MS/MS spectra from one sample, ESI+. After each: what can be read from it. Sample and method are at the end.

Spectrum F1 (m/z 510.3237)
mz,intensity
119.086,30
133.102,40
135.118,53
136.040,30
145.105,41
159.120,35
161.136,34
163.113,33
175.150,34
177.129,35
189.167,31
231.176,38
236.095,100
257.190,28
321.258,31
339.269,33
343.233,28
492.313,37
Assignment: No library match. Formula: undetermined. Precursor loses H2O to 492.313. Small ions: 135.118 C10H15+. Observed at 9.1 min.

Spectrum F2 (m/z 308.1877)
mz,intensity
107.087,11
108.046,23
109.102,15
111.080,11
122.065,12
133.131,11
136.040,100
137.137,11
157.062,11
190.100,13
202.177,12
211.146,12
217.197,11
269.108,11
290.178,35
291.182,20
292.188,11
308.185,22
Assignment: Ion formula probably C17H26NO4+. (p = 0.80). Observed at 8.8 min.
Possible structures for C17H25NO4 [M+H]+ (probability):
- 5-(decanoylamino)-2-hydroxybenzoic acid, CCCCCCCCCC(=O)Nc1ccc(O)c(C(=O)O)c1 (0.07)
- 4-(decanoylamino)-2-hydroxybenzoic acid, CCCCCCCCCC(=O)Nc1ccc(C(=O)O)c(O)c1 (0.06)
- other (0.87)

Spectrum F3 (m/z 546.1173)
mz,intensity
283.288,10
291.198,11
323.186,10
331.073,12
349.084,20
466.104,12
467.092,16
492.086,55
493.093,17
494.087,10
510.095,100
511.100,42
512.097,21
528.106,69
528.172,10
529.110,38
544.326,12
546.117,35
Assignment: Ion C27H20N3O10+, likely [M+H]+ of C27H19N3O10; structure open. (p = 0.82). Observed at 9.0 min.

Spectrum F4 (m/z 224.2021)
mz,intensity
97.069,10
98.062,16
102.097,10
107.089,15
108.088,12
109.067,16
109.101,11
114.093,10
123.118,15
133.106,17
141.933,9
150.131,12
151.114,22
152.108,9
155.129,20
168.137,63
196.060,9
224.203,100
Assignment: The ion is C14H26NO+. Observed at 8.8 min.

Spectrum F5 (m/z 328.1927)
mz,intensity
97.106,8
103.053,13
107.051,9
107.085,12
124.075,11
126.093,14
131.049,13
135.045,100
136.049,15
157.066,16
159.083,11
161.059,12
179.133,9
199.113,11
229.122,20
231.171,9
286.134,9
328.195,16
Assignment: Ion formula probably C20H26NO3+. (p = 0.90). Observed at 8.8 min.

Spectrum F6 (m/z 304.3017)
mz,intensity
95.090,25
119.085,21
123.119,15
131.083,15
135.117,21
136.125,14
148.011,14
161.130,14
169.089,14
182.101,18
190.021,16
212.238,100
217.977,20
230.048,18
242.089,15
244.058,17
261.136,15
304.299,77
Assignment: Ion formula probably C21H38N+. Much of the strong signal is not assigned to this ion. Observed at 8.9 min.

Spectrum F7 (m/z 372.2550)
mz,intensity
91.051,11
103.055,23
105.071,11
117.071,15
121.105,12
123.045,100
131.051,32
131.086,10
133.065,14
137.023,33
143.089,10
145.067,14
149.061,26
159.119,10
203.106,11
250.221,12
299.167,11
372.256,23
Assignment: Ion formula probably C23H34NO3+. (p = 0.80). Observed at 9.0 min.

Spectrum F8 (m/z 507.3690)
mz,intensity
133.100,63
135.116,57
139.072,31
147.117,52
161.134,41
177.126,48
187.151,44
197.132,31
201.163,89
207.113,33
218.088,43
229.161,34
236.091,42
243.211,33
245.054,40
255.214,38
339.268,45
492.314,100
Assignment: Ion formula probably C30H51O6+. (p = 0.54). Observed at 8.9 min.

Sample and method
Listed for the study as a whole: Homo sapiens, Rattus norvegicus
Instrument: maXis
Preparation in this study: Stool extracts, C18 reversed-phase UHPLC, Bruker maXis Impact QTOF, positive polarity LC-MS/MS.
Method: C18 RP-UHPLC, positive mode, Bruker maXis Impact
Material: stool
Data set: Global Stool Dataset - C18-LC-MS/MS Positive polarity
Keywords: Stool
MassIVE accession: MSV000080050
